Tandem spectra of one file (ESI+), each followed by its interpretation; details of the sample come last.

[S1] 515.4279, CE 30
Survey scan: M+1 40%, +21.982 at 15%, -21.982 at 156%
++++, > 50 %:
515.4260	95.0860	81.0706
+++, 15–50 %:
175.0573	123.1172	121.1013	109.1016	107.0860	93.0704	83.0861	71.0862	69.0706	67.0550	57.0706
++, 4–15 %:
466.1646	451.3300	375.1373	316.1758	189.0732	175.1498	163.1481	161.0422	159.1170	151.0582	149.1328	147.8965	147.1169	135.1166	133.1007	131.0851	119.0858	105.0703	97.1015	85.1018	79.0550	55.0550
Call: By mass alone: 159.1170 C12H15+, 149.1328 C11H17+, 147.1169 C11H15+, 123.1172 C9H15+, 121.1013 C9H13+, 119.0858 C9H11+, 109.1016 C8H13+, 107.0860 C8H11+, 105.0703 C8H9+, 97.1015 C7H13+, 95.0860 C7H11+, 93.0704 C7H9+, 85.1018 C6H13+, 83.0861 C6H11+, 81.0706 C6H9+, 79.0550 C6H7+, 71.0862 C5H11+, 69.0706 C5H9+, 67.0550 C5H7+, 57.0706 C4H9+, 55.0550 C4H7+. Observed at 783 s.

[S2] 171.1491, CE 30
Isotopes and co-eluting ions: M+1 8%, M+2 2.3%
++++, > 50 %:
89.0716 [C3H9N2O+]	72.0451 [C3H6NO+]
+++, 15–50 %:
171.1493 [C9H19N2O+ (precursor)]	165.1016	160.1837
++, 4–15 %:
52.0031
Call: Ion C9H19N2O+, likely [M+H]+ of C9H18N2O; structure open. Class: Organic carbonic acids and derivatives. Observed at 784 s.
Candidates for C9H18N2O [M+H]+, with the chance of each: 3-Cyclohexyl-1,1-dimethylurea, CN(C)C(=O)NC1CCCCC1 0.38; 3-(2-cyclopropylpropyl)-1,1-dimethylurea, CC(CNC(=O)N(C)C)C1CC1 0.04; none of these 0.58

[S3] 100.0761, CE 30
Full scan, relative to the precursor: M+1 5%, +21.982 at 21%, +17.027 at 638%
++++, > 50 %:
100.0762 [C5H10NO+ (precursor)]
+++, 15–50 %:
83.0863	55.0551 [C4H7+]
++, 4–15 %:
69.0343 [C4H5O+]	60.0453 [C2H6NO+]
+, ≤ 4 %:
72.0450 [C3H6NO+]	59.0613	58.0295 [C2H4NO+]	56.0504 [C3H6N+]
Call: Best ion formula, uncertain: C5H10NO+. Observed at 784 s.
Candidates for C5H9NO [M+H]+, with the chance of each: alpha-Valerolactam, CCCC1NC1=O 0.10; none of these 0.90

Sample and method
Organism: Homo sapiens
Acquired on: Thermo Q Exactive Orbitrap
Method: positive mode, reversed phase
Material: cultured cells
Treatment: normoxia (control)
Strain: T24 bladder cancer cell line
Time: 24 h
This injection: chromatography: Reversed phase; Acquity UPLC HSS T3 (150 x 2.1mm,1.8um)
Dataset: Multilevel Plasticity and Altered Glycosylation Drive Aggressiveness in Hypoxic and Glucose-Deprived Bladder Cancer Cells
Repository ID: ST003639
